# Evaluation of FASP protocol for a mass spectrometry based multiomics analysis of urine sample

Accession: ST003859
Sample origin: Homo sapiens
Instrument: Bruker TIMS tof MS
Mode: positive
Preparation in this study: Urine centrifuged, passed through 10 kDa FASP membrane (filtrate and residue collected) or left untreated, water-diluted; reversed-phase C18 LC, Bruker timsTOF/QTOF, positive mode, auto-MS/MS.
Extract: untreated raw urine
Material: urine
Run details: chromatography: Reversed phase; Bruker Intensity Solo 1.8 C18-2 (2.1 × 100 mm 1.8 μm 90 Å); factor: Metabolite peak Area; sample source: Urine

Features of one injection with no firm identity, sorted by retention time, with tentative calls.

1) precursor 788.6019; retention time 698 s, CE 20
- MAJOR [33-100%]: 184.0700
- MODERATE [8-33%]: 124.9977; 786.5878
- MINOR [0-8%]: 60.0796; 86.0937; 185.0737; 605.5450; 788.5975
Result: Ion formula probably C44H85NO8P+. Likely class: Glycerophospholipids. The selected precursor is its M+2 isotope peak. (p = 0.87) The spectrum may be mixed.

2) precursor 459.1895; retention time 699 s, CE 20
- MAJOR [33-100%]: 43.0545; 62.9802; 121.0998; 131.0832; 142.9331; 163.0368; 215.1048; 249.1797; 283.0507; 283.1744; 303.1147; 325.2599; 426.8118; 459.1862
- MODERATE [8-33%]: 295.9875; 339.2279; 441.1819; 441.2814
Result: Precursor loses H2O to 441.1819. Small ions: 43.0545 C3H7+.

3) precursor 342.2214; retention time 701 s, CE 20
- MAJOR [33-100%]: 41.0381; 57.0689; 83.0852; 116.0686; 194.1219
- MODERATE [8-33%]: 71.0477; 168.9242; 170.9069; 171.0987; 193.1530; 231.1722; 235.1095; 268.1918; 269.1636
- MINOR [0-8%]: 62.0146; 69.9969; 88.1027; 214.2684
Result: Small ions: 116.0686 C5H10NO2+, 83.0852 C6H11+, 57.0689 C4H9+, 41.0381 C3H5+. Ranked ion formulas (unconfirmed): C18H32NO5+ (score 0.09, explains 61%).

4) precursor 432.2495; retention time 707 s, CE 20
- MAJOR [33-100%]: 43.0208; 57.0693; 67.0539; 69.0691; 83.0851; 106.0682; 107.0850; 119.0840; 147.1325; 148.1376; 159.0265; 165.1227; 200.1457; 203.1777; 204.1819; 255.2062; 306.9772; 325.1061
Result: Small ions: 83.0851 C6H11+, 69.0691 C5H9+, 57.0693 C4H9+.

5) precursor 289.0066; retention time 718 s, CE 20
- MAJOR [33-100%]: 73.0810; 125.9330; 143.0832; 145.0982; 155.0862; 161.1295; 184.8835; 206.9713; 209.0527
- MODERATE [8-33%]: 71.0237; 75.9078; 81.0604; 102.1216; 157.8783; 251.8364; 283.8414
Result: Precursor loses SO3 to 209.0527. Small ions: 71.0237 C2H3N2O+.

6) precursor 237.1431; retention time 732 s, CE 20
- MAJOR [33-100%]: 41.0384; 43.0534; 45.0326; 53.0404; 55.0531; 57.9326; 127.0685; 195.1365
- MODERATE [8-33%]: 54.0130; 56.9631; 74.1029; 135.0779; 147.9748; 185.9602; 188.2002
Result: Small ions: 55.0531 C4H7+, 45.0326 C2H5O+, 43.0534 C3H7+, 41.0384 C3H5+.

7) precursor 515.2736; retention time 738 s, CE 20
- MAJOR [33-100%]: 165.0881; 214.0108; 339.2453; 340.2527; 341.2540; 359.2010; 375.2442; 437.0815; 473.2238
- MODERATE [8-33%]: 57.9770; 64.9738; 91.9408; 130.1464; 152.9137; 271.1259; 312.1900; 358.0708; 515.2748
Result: Precursor loses C3H6 to 473.2238, C6H8O6 to 339.2453.

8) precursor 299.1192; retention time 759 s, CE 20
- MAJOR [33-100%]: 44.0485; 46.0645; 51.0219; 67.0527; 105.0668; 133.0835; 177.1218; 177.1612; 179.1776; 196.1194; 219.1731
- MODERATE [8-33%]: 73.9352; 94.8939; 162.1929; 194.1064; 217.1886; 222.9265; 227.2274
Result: Small ions: 46.0645 C2H8N+, 44.0485 C2H6N+.

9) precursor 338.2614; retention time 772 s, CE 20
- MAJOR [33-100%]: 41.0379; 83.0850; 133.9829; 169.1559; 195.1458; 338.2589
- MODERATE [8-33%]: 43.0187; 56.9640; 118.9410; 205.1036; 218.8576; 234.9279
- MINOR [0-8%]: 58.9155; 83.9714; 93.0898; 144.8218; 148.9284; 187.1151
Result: Small ions: 83.0850 C6H11+, 43.0187 C2H3O+, 41.0379 C3H5+.

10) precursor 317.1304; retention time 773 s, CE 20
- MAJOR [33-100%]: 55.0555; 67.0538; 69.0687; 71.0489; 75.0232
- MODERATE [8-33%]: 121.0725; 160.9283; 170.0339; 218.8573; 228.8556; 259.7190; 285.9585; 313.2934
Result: Small ions: 69.0687 C5H9+, 55.0555 C4H7+. Ranked ion formulas (unconfirmed): C17H21N2O2S+ (score 0.24, explains 65%).

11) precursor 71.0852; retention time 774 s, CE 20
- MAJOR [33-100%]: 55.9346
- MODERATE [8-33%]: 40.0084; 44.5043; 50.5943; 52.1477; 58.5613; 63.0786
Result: Ion formula probably C5H11+. Much of the strong signal is not assigned to this ion.

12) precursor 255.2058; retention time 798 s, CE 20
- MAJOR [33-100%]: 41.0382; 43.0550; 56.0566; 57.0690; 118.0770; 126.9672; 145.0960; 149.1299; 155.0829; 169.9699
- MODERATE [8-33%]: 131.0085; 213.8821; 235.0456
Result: Small ions: 57.0690 C4H9+, 43.0550 C3H7+, 41.0382 C3H5+.

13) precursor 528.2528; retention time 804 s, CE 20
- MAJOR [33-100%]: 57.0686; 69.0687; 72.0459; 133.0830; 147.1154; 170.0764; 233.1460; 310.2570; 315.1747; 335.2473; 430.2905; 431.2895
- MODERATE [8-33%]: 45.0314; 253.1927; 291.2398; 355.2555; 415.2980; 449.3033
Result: Small ions: 72.0459 C3H6NO+, 69.0687 C5H9+, 57.0686 C4H9+, 45.0314 C2H5O+.

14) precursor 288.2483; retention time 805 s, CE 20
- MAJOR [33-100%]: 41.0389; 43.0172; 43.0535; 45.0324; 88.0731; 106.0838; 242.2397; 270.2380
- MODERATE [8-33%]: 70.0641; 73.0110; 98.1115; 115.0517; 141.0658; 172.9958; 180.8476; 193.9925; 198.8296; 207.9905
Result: Ion formula C16H34NO3+; adduct and structure open. This scan alone may not settle the call.

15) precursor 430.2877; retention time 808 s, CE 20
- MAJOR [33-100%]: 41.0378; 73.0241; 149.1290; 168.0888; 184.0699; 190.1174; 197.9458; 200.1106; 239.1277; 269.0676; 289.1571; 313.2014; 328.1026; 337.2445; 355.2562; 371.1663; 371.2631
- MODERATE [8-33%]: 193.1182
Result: Precursor loses C2H5NO2 to 355.2562. Small ions: 41.0378 C3H5+.
